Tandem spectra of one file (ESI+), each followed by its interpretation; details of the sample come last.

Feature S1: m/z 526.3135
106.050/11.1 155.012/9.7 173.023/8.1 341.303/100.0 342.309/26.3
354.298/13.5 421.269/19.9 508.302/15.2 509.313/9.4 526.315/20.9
Likely the lipid LPS 18:0 (C24H48NO9P, [M+H]+). (p = 0.75). tR 8.6 min.
Peak assignments: 106.050 C3H8NO3+; 341.303 C21H41O3+; 354.298 C21H40NO3+; 421.269 C21H42O6P+; 508.302 C24H47NO8P+ (loss of H2O); 526.315 C24H49NO9P+ precursor

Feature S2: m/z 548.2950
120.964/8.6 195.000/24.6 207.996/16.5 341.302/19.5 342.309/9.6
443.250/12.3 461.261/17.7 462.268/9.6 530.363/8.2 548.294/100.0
Tentatively the lipid LPS 18:0 (C24H48NO9P, [M+Na]+). (p = 0.58). tR 8.6 min.
Peak assignments: 207.996 C3H8NNaO6P+; 341.302 C21H41O3+; 443.250 C21H41NaO6P+; 548.294 C24H48NNaO9P+ precursor

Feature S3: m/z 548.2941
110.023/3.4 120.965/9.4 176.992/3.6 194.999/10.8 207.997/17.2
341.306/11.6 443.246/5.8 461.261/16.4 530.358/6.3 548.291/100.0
Tentatively the lipid LPS 18:0 (C24H48NO9P, [M+Na]+). (p = 0.57). tR 8.6 min.
Peak assignments: 110.023 C5H4NO2+; 176.992 C3H7NaO5P+; 207.997 C3H8NNaO6P+; 341.306 C21H41O3+; 548.291 C24H48NNaO9P+ precursor

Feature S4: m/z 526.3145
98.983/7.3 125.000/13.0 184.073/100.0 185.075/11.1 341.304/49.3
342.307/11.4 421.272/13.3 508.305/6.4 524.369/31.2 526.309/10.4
Tentatively the lipid LPS 18:0 (C24H48NO9P, [M+H]+). (p = 0.56). tR 8.7 min.
Peak assignments: 98.983 H4O4P+; 125.000 C2H6O4P+; 184.073 C5H15NO4P+; 341.304 C21H41O3+; 421.272 C21H42O6P+; 508.305 C24H47NO8P+ (loss of H2O); 526.309 C24H49NO9P+ precursor

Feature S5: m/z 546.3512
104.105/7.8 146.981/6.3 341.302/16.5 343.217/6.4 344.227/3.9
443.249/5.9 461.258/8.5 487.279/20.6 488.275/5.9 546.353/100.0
Tentatively the lipid LPC 18:0 (C26H54NO7P, [M+Na]+). (p = 0.51). tR 8.8 min.
Peak assignments: 104.105 C5H14NO+; 146.981 C2H5NaO4P+; 341.302 C21H41O3+; 443.249 C21H41NaO6P+; 487.279 C23H45NaO7P+ (loss of C3H9N); 488.275 C22H44NNaO7P+ (loss of C4H10); 546.353 C26H54NNaO7P+ precursor

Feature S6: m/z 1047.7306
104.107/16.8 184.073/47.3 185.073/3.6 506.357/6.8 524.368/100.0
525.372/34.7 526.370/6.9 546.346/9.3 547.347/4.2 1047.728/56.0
Ion formula C52H109N2O14P2+; adduct and structure open. Some main peaks are unassigned, so the spectrum may be mixed. tR 8.8 min.

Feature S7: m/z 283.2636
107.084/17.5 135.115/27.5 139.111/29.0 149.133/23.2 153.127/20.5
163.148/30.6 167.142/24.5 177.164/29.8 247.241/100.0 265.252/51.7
Tentatively the lipid FA 18:1 (C18H34O2, [M+H]+). (p = 0.53). tR 9.0 min.
Peak assignments: 107.084 C8H11+; 139.111 C9H15O+; 149.133 C11H17+; 153.127 C10H17O+; 167.142 C11H19O+; 247.241 C18H31+ (loss of 2 H2O); 265.252 C18H33O+ (loss of H2O)

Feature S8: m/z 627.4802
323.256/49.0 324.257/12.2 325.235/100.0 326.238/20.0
Ion formula probably C34H68NaO8+. (p = 0.76). tR 9.1 min.

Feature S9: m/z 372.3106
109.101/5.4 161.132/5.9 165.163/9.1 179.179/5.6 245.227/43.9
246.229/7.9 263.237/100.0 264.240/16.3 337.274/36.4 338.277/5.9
Likely formula C21H38O4 ([M+NH4]+, ion C21H42NO4+). (p = 0.95). tR 9.6 min.
Peak assignments: 109.101 C8H13+; 161.132 C12H17+; 165.163 C12H21+; 179.179 C13H23+; 245.227 C18H29+; 263.237 C18H31O+; 337.274 C21H37O3+ (loss of H2O + NH3)

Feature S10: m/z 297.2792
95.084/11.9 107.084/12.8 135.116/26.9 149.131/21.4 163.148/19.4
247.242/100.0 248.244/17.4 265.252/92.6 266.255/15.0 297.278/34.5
Likely formula C19H36O2 ([M+H]+, ion C19H37O2+). Class: Fatty Acyls. (p = 0.96). tR 10.3 min.
Peak assignments: 95.084 C7H11+; 107.084 C8H11+; 135.116 C10H15+; 149.131 C11H17+; 163.148 C12H19+; 247.242 C18H31+ (loss of CH6O2); 265.252 C18H33O+ (loss of CH4O); 297.278 C19H37O2+ precursor

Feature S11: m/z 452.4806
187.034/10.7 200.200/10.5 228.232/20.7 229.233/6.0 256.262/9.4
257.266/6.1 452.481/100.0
Tentatively N-hexadecyltetradecanamide, CCCCCCCCCCCCCCCCNC(=O)CCCCCCCCCCCCC or a related isomer (C30H61NO, [M+H]+). Class: Fatty Acyls. (p = 0.52). tR 13.1 min.
Possible structures for C30H61NO [M+H]+ (probability): N-hexadecyltetradecanamide, CCCCCCCCCCCCCCCCNC(=O)CCCCCCCCCCCCC, p=0.36; N-octadecyldodecanamide, CCCCCCCCCCCCCCCCCCNC(=O)CCCCCCCCCCC, p=0.33; N-tetradecylhexadecanamide, CCCCCCCCCCCCCCCC(=O)NCCCCCCCCCCCCCC, p=0.11; other, p=0.20
Peak assignments: 200.200 C12H26NO+; 228.232 C14H30NO+; 256.262 C16H34NO+; 452.481 C30H62NO+ precursor

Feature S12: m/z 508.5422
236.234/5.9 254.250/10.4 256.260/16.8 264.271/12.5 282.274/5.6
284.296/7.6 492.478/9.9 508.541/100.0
Ion formula probably C34H70NO+. This spectrum alone may not be enough to confirm it. tR 13.3 min.

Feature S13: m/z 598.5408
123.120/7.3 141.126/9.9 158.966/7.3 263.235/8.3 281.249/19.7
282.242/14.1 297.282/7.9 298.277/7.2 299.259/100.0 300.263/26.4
Formula candidates: C36H72NO5+ (74% of fragment height). The first would be C36H68O5 as [M+NH4]+. If C36H72NO5+: assigned ions: 299.259 C18H35O3+, 282.242 C17H32NO2+, 281.249 C18H33O2+, 263.235 C18H31O+, 141.126 C9H17O+. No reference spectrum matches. tR 13.7 min.

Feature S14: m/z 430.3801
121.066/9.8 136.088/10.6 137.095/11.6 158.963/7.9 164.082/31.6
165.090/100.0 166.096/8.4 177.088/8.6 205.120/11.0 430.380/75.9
Formula candidates: C27H48N3O+ (77% of fragment height). The first would be C27H47N3O as [M+H]+. If C27H48N3O+: fragments: 164.082 C8H10N3O+, 137.095 C9H13O+, 121.066 C8H9O+. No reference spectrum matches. tR 13.9 min.

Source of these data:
Organism: Homo sapiens
Mass spectrometer: maXis
Study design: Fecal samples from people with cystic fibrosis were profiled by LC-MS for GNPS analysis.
Material: feces
Clinical group: cystic fibrosis
Data set: CF Fecal study
Keywords: cystic fibrosis, fecal
Accession: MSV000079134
